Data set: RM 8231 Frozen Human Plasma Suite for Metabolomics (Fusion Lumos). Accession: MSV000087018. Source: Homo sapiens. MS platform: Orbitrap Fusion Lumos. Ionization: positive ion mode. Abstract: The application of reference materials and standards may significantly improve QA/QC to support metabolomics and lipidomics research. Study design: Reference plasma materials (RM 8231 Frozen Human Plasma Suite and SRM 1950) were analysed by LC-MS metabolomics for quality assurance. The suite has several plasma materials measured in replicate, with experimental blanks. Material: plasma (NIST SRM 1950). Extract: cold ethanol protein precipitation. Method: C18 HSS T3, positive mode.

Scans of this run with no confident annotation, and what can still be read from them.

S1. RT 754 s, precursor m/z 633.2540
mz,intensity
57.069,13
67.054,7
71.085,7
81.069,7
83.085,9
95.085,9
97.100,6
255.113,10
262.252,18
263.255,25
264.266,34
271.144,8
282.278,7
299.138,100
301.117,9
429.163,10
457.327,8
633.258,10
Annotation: Ion formula probably C33H37N4O9+. The call may need more than this one scan.

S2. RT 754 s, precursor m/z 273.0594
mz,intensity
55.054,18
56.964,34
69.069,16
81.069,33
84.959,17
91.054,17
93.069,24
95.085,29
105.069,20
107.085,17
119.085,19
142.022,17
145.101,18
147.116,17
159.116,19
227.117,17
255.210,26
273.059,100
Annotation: Ion formula probably C15H12ClN2O+. The selected precursor is its M+2 isotope peak.

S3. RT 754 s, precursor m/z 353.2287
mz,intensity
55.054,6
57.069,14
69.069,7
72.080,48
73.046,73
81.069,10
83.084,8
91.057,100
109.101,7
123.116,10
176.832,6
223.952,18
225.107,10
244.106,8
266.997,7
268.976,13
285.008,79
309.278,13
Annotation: Reads as siloxane background ion. Confidence 0.95.

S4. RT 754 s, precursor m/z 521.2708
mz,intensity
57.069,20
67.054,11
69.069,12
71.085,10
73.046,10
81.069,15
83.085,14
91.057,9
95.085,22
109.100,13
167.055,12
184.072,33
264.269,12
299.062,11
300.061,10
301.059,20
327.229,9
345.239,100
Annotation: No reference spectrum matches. Formula: undetermined. Neutral losses: C6H8O6 to 345.239. Low-mass fragments fit 109.100 C8H13+, 95.085 C7H11+, 83.085 C6H11+, 81.069 C6H9+, 71.085 C5H11+, 69.069 C5H9+, 67.054 C5H7+, 57.069 C4H9+.

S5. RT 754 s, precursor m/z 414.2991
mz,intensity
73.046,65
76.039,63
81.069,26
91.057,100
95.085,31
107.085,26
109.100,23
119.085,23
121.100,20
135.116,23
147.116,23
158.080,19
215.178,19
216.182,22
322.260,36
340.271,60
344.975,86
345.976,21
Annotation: Ion formula C26H40NO3+; adduct and structure open. Confidence 0.93.
Annotated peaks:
  215.178: C16H23+
  158.080: C7H12NO3+
  147.116: C11H15+
  135.116: C10H15+
  121.100: C9H13+
  119.085: C9H11+
  109.100: C8H13+
  107.085: C8H11+
  95.085: C7H11+
  81.069: C6H9+
  76.039: C2H6NO2+

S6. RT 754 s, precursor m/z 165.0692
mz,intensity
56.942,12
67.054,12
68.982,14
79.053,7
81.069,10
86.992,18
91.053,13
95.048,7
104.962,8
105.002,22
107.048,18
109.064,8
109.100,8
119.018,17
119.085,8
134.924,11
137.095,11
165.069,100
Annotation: Ion formula probably C13H9+. This scan alone may not settle the call.

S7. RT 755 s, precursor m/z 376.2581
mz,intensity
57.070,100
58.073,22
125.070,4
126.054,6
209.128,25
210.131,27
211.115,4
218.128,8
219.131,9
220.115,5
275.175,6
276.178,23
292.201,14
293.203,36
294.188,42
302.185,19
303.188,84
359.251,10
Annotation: Tentatively CC(C)(C)C(=O)Nc1cc(NC(=O)C(C)(C)C)cc(NC(=O)C(C)(C)C)c1 (C21H33N3O3, [M+H]+). Some main peaks are unassigned, so the spectrum may be mixed.

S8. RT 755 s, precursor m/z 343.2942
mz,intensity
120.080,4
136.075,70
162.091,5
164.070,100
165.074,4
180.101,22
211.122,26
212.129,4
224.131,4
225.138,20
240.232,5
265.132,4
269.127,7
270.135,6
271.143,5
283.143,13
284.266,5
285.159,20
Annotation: Ion formula C19H39N2O3+; adduct and structure open. This scan alone may not settle the call.

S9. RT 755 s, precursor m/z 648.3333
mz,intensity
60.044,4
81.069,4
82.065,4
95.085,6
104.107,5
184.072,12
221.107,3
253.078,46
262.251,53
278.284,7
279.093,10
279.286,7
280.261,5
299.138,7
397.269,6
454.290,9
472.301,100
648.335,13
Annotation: C32H51NNaO11+; most likely C32H51NO11 as [M+Na]+. No structure assigned. Likely class: Steroids and steroid derivatives. This scan alone may not settle the call. Confidence 0.87.
Annotated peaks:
  648.335: precursor
  472.301: C26H43NNaO5+
  454.290: C26H41NNaO4+
  397.269: C24H38NaO3+
  280.261: C18H34NO+
  262.251: C18H32N+
  184.072: C10H11NNaO+
  104.107: C5H14NO+
  95.085: C7H11+
Ranked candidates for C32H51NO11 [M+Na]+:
  CC(CCC(=O)NCC(=O)O)C1CCC2C3CCC4CC(OC5OC(C(=O)O)C(O)C(O)C5O)CCC4(C)C3CC(O)C12C (in silico) 0.07
  Glycochenodeoxycholic acid 3-glucuronide, CC(CCC(=O)NCC(=O)O)C1CCC2C3C(O)CC4CC(OC5OC(C(=O)O)C(O)C(O)C5O)CCC4(C)C3CCC12C 0.06
  other 0.87

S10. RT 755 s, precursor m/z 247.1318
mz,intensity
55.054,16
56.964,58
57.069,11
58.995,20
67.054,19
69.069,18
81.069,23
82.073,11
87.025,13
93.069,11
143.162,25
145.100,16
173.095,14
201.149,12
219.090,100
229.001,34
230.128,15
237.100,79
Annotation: Ion formula probably C15H19O3+. Some main peaks are unassigned, so the spectrum may be mixed.

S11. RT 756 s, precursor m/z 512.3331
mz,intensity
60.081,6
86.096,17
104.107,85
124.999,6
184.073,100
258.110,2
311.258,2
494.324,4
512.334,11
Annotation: A weak lead: LPC 16:0;O, C24H50NO8P, [M+H]+. Confidence 0.99.
Annotated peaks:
  512.334: precursor
  184.073: C5H15NO4P+
  124.999: C2H6O4P+
  104.107: C5H14NO+
  86.096: C5H12N+
  60.081: C3H10N+

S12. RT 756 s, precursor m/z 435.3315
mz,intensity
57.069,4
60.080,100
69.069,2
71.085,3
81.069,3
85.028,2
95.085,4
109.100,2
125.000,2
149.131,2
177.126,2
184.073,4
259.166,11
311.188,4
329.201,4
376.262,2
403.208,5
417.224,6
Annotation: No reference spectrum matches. Ranked ion formulas (unconfirmed): C24H43N4O3+ (74% of fragment height). Low-mass fragments fit 60.080 C3H10N+.

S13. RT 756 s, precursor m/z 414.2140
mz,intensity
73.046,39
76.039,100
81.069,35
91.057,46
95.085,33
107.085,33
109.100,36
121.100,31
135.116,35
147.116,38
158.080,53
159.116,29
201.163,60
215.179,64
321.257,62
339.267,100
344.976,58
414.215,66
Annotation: C21H33KN3O3+; most likely C21H33N3O3 as [M+K]+. No structure assigned. This ion alone may not settle the call. Confidence 0.81.
Annotated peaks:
  414.215: precursor
  215.179: C16H23+
  201.163: C15H21+
  159.116: C12H15+
  158.080: C7H12NO3+
  147.116: C11H15+
  135.116: C10H15+
  121.100: C9H13+
  109.100: C8H13+
  107.085: C8H11+
  95.085: C7H11+
  81.069: C6H9+
  76.039: C2H6NO2+

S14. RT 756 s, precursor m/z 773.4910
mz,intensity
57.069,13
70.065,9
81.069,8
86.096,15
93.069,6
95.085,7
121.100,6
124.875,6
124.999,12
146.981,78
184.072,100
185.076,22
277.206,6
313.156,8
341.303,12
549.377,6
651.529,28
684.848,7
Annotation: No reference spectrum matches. Formula: undetermined. Low-mass fragments fit 121.100 C9H13+, 95.085 C7H11+, 93.069 C7H9+, 86.096 C5H12N+, 81.069 C6H9+, 70.065 C4H8N+, 57.069 C4H9+.

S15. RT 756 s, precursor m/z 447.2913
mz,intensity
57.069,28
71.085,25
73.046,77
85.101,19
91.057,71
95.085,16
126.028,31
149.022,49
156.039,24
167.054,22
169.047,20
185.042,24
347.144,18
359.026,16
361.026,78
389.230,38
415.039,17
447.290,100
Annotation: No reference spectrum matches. Formula: undetermined. Low-mass fragments fit 95.085 C7H11+, 85.101 C6H13+, 71.085 C5H11+, 57.069 C4H9+.

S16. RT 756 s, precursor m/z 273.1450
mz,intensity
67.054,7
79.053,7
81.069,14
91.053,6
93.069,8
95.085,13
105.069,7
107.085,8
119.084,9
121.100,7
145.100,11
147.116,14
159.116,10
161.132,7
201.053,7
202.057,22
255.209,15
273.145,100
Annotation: Ion formula probably C15H22NaO3+. The call may need more than this one scan. Confidence 0.62.
Annotated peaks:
  273.145: precursor
  161.132: C12H17+
  159.116: C12H15+
  147.116: C11H15+
  145.100: C11H13+
  121.100: C9H13+
  119.084: C9H11+
  107.085: C8H11+
  105.069: C8H9+
  95.085: C7H11+
  93.069: C7H9+
  91.053: C7H7+
  81.069: C6H9+
  79.053: C6H7+
  67.054: C5H7+

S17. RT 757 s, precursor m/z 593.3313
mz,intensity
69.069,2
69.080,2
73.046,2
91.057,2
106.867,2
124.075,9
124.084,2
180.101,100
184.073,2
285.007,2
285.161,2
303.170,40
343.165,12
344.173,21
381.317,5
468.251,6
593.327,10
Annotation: Tentatively Urobilinogen, CCC1=C(C)C(Cc2[nH]c(Cc3[nH]c(CC4NC(=O)C(C)=C4CC)c(C)c3CCC(=O)O)c(CCC(=O)O)c2C)NC1=O (C33H44N4O6, [M+H]+). Likely class: Tetrapyrroles and derivatives. Confidence 0.69.
Annotated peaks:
  593.327: precursor
  468.251: C31H34NO3+
  344.173: C22H22N3O+
  343.165: C22H21N3O+•
  303.170: C20H21N3+•
  180.101: C10H14NO2+
  124.075: C7H10NO+
Ranked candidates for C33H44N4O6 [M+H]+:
  Urobilinogen, CCC1=C(C)C(Cc2[nH]c(Cc3[nH]c(CC4NC(=O)C(C)=C4CC)c(C)c3CCC(=O)O)c(CCC(=O)O)c2C)NC1=O 0.69
  CCC1=C(C)C(Cc2[nH]c(Cc3[nH]c(CC4NC(=O)C(CC)=C4C)c(C)c3CCC(=O)O)c(CCC(=O)O)c2C)NC1=O 0.06
  other 0.25

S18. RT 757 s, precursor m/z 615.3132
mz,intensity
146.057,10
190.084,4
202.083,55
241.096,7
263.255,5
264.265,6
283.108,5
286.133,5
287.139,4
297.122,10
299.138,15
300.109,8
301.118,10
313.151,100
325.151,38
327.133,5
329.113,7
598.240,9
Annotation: [M+Na]+ of C33H44N4O6, probably Urobilinogen, CCC1=C(C)C(Cc2[nH]c(Cc3[nH]c(CC4NC(=O)C(C)=C4CC)c(C)c3CCC(=O)O)c(CCC(=O)O)c2C)NC1=O. Likely class: Tetrapyrroles and derivatives. Confidence 0.70.
Annotated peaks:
  329.113: C20H18NaO3+
  327.133: C21H20NaO2+
  325.151: C19H21N2O3+
  313.151: C16H22N2NaO3+
  301.118: C19H18NaO2+
  300.109: C17H15N3NaO+
  299.138: C20H20NaO+
  287.139: C19H20NaO+
  286.133: C19H16N3+
  283.108: C19H16NaO+
  264.265: C16H35NNa+
  202.083: C10H13NNaO2+
  146.057: C7H9NNaO+
Ranked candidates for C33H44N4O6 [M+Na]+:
  Urobilinogen, CCC1=C(C)C(Cc2[nH]c(Cc3[nH]c(CC4NC(=O)C(C)=C4CC)c(C)c3CCC(=O)O)c(CCC(=O)O)c2C)NC1=O 0.70
  CCC1=C(C)C(Cc2[nH]c(Cc3[nH]c(CC4NC(=O)C(CC)=C4C)c(C)c3CCC(=O)O)c(CCC(=O)O)c2C)NC1=O 0.08
  other 0.22

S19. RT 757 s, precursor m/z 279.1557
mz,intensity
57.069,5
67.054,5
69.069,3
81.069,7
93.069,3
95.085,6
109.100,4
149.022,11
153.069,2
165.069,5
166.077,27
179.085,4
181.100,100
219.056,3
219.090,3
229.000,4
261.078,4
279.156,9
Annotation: Ion formula probably C16H23O4+. Confidence 0.72.
Annotated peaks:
  279.156: precursor
  181.100: C14H13+ loss of C2H10O4
  166.077: C13H10+•
  165.069: C13H9+
  149.022: C8H5O3+
  95.085: C7H11+
  81.069: C6H9+
  67.054: C5H7+
  57.069: C4H9+

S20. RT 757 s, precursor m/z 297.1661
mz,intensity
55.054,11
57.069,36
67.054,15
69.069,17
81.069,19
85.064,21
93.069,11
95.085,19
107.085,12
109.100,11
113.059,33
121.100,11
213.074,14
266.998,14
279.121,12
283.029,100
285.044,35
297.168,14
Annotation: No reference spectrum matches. Formula: undetermined. Low-mass fragments fit 121.100 C9H13+, 113.059 C6H9O2+, 109.100 C8H13+, 107.085 C8H11+, 95.085 C7H11+, 93.069 C7H9+, 85.064 C5H9O+, 81.069 C6H9+, 69.069 C5H9+, 67.054 C5H7+, 57.069 C4H9+, 55.054 C4H7+.

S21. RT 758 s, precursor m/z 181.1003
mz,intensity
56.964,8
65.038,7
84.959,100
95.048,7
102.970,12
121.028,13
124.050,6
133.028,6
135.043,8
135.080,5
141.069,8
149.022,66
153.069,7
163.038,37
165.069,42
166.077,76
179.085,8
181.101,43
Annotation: Ion formula probably C14H13+. Some main peaks are unassigned, so the spectrum may be mixed.

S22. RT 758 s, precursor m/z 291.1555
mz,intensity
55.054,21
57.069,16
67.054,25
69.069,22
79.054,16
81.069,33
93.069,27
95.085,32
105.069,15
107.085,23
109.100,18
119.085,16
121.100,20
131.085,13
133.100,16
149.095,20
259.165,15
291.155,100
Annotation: C15H24NaO4+; most likely C15H24O4 as [M+Na]+. No structure assigned. Confidence 0.82.
Annotated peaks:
  291.155: precursor
  149.095: C10H13O+
  133.100: C10H13+
  131.085: C10H11+
  121.100: C9H13+
  119.085: C9H11+
  109.100: C8H13+
  107.085: C8H11+
  105.069: C8H9+
  95.085: C7H11+
  93.069: C7H9+
  81.069: C6H9+
  79.054: C6H7+
  69.069: C5H9+
  67.054: C5H7+
  57.069: C4H9+
  55.054: C4H7+

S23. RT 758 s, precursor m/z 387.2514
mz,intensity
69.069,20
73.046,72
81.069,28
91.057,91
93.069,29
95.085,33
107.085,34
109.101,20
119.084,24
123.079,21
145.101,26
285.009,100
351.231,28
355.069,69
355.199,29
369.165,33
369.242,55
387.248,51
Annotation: Ion formula probably C24H35O4+.

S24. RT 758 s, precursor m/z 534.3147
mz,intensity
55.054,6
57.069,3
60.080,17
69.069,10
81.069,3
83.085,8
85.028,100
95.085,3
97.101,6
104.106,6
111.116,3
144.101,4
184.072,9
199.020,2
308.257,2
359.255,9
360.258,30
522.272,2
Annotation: A weak lead: LPC 16:0;O, C24H50NO8P, [M+Na]+. This ion alone may not settle the call. Confidence 0.68.
Annotated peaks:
  359.255: C23H35O3+
  144.101: C7H14NO2+
  104.106: C5H14NO+
  97.101: C7H13+
  85.028: C4H5O2+
  83.085: C6H11+
  69.069: C5H9+
  60.080: C3H10N+
  55.054: C4H7+

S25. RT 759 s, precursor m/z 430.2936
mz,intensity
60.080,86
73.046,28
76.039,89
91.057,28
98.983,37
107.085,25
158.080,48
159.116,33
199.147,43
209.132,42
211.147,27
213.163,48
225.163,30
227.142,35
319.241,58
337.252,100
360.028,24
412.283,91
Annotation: Ion formula C26H40NO4+; adduct and structure open. Likely class: Steroids and steroid derivatives. Confidence 1.00.
Annotated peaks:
  412.283: C26H38NO3+ loss of H2O
  319.241: C24H31+
  227.142: C16H19O+
  225.163: C17H21+
  213.163: C16H21+
  211.147: C16H19+
  209.132: C16H17+
  199.147: C15H19+
  159.116: C12H15+
  158.080: C7H12NO3+
  107.085: C8H11+
  76.039: C2H6NO2+
  60.080: C3H10N+
